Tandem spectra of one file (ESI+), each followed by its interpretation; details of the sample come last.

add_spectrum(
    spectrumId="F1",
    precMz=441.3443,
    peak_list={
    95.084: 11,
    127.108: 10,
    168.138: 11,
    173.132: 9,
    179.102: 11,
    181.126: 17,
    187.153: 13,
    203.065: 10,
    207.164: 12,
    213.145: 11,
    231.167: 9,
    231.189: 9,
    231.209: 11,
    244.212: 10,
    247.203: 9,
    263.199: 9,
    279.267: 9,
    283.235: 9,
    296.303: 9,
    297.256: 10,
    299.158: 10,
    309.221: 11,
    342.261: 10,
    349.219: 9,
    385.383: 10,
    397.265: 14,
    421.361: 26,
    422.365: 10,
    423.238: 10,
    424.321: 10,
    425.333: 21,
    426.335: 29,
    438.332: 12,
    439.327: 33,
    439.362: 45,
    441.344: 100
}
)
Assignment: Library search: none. No confident formula. Neutral losses: NH3 to 424.321. Observed at 482 s.

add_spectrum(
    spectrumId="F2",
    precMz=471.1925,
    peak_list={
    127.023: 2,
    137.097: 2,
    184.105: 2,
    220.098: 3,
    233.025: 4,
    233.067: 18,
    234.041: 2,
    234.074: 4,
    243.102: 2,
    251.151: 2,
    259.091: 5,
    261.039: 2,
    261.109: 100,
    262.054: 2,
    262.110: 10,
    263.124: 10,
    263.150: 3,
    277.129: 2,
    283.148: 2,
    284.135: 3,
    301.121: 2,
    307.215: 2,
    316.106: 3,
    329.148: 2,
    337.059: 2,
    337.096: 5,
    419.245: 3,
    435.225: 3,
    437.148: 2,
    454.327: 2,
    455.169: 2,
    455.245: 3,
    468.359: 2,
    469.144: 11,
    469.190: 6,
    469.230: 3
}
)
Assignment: Ion C24H32NaO8+, likely [M+Na]+ of C24H32O8; structure open. This scan alone may not settle the call. Observed at 282 s.
Annotated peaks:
- 233.067 C9H13O7+
- 259.091 C13H16NaO4+
- 261.109 C13H18NaO4+
- 263.124 C13H20NaO4+

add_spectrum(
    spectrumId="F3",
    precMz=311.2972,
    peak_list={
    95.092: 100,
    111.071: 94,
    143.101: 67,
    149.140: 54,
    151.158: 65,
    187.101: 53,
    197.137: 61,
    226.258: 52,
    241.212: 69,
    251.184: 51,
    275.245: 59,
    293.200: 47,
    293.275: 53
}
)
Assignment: Tentative composition C20H39O2+. This scan alone may not settle the call. Some main peaks are unassigned, so the spectrum may be mixed. Observed at 500 s.

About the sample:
Species: Homo sapiens
MS platform: maXis
This injection: extract: 80% methanol; method: reverse phase C18, positive ESI, maXis II; treatment: decomposition of donor body outdoors; material: skin swab; clinical group: deceased
Study: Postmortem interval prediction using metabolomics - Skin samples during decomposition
